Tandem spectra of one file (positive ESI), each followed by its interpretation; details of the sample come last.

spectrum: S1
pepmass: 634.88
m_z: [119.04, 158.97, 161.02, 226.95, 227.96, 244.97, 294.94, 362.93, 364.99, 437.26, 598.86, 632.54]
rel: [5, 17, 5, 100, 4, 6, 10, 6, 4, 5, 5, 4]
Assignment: Reads as inorganic or metal-containing ion. This scan alone may not settle the call. Estimated probability 0.77. Retention time: 652 s.

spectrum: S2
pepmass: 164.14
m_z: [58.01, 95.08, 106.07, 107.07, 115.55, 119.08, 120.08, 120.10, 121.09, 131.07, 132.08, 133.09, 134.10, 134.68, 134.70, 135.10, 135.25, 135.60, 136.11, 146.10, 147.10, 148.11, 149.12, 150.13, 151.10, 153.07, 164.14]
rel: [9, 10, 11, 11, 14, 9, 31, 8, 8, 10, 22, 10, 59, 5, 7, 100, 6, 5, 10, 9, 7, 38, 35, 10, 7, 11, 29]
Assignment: Ion C11H18N+, likely [M+H]+ of C11H17N; structure open. This scan alone may not settle the call. Estimated probability 0.85. Retention time: 612 s.

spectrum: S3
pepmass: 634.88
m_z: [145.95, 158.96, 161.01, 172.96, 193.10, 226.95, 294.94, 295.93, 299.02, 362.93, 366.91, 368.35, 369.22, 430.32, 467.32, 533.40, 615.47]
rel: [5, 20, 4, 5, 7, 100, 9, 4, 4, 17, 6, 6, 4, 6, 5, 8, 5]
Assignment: Reads as inorganic or metal-containing ion. This scan alone may not settle the call. Estimated probability 0.76. Retention time: 619 s.

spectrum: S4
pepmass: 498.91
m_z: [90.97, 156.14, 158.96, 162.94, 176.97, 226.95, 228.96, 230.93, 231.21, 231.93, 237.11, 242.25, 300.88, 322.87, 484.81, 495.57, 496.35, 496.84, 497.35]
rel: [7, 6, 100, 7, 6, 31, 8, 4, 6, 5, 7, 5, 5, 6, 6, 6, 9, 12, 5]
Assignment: Reads as inorganic or metal-containing ion. This scan alone may not settle the call. Estimated probability 0.77. Retention time: 613 s.

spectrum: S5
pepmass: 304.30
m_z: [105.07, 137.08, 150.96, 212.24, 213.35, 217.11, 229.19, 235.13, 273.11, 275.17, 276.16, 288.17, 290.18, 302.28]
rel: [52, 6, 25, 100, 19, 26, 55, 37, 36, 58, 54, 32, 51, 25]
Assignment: Ion formula C21H38N+; adduct and structure open. This scan alone may not settle the call. Retention time: 658 s.

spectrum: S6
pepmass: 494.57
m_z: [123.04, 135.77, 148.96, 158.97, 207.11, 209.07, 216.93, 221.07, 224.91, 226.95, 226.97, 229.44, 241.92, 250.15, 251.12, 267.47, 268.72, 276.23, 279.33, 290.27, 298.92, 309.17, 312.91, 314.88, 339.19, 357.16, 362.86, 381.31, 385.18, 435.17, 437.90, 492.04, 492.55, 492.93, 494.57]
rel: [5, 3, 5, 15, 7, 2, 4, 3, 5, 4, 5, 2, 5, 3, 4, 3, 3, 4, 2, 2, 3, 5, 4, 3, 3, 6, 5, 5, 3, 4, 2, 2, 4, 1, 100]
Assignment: Ion formula C34H72N+; adduct and structure open. This scan alone may not settle the call. Retention time: 643 s.

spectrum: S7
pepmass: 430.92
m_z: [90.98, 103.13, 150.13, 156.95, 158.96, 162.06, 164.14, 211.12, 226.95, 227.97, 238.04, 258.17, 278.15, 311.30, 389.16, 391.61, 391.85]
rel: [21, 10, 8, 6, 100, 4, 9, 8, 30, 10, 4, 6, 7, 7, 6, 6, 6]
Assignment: Reads as inorganic or metal-containing ion. This scan alone may not settle the call. Estimated probability 0.65. Retention time: 659 s.

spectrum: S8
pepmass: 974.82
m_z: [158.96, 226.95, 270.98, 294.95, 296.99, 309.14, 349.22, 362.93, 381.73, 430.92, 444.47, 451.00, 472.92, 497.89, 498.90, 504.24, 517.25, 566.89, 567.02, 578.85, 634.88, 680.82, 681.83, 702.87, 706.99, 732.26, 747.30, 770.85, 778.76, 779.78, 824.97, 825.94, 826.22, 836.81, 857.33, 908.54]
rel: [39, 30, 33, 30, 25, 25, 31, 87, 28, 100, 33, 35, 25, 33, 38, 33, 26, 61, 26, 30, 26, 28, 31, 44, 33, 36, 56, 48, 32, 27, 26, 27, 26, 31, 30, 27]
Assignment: Tentative composition C63H108NO6+. This scan alone may not settle the call. Retention time: 628 s.

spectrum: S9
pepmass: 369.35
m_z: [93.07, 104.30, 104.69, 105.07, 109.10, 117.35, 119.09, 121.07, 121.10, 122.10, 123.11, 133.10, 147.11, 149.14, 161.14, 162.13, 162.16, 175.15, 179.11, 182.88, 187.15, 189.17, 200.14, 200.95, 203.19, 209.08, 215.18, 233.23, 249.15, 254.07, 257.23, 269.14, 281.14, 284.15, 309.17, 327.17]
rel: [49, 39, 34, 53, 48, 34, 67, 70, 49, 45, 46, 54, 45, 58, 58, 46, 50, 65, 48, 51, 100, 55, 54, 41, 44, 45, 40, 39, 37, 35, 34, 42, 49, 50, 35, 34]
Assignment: Ion formula C27H45+; adduct and structure open. This scan alone may not settle the call. Retention time: 637 s.

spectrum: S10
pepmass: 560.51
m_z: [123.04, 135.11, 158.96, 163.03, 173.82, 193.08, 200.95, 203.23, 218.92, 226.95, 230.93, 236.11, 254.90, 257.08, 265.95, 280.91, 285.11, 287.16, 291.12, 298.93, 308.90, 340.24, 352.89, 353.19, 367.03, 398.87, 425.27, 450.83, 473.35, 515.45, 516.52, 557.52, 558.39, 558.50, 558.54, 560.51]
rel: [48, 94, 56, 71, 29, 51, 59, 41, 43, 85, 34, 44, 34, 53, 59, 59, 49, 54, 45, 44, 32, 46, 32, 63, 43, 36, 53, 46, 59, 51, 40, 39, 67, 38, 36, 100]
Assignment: Ion formula C34H67NNaO3+; adduct and structure open. Another ion of the same compound would help confirm this. Retention time: 656 s.

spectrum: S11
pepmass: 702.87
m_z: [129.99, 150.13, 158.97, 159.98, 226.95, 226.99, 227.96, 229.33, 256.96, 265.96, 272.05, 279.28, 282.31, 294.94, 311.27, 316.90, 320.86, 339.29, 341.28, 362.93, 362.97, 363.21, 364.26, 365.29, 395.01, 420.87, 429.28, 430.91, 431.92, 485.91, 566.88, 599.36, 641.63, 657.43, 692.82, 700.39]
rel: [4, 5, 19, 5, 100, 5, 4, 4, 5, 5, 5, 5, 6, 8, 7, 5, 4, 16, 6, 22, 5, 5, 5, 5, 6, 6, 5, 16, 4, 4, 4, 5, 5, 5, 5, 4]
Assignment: Reads as salt cluster ion (C7H14O21P2Na9+). This scan alone may not settle the call. Estimated probability 0.76. Retention time: 634 s.

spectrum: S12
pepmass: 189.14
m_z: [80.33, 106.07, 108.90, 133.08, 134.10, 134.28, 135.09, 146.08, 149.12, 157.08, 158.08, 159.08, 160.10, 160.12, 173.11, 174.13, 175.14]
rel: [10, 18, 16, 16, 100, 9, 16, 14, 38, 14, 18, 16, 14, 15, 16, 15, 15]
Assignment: Tentative composition C12H17N2+. This scan alone may not settle the call. Retention time: 623 s.

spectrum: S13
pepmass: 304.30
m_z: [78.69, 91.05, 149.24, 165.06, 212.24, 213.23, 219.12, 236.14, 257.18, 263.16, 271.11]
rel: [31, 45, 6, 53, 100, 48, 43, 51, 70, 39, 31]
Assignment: Tentative composition C21H38N+. This scan alone may not settle the call. Retention time: 637 s.

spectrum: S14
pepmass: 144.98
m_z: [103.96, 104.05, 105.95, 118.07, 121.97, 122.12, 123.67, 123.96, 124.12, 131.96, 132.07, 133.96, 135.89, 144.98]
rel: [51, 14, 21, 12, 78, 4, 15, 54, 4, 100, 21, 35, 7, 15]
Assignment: Reads as inorganic or metal-containing ion. This scan alone may not settle the call. Estimated probability 0.57. Retention time: 632 s.

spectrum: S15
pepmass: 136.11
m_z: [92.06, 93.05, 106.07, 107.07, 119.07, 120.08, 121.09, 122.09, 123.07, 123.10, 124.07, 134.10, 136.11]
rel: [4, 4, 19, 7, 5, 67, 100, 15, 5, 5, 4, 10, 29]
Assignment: Ion formula C9H14N+; adduct and structure open. Likely class: Pyridines and derivatives. This scan alone may not settle the call. Estimated probability 0.93. Retention time: 638 s.

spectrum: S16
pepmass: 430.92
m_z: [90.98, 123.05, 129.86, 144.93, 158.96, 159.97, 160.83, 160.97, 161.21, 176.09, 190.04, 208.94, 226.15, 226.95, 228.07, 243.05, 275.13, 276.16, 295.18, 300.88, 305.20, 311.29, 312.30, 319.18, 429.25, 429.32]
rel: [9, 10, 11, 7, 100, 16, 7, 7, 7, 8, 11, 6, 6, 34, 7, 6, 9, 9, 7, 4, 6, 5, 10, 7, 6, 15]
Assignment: Reads as inorganic or metal-containing ion. This scan alone may not settle the call. Estimated probability 0.72. Retention time: 625 s.

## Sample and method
Species: Homo sapiens
Mass spectrometer: maXis
Preparation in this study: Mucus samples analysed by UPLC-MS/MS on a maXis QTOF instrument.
This injection: material: sinus mucus
Project: CF sinusitis samples
Accession: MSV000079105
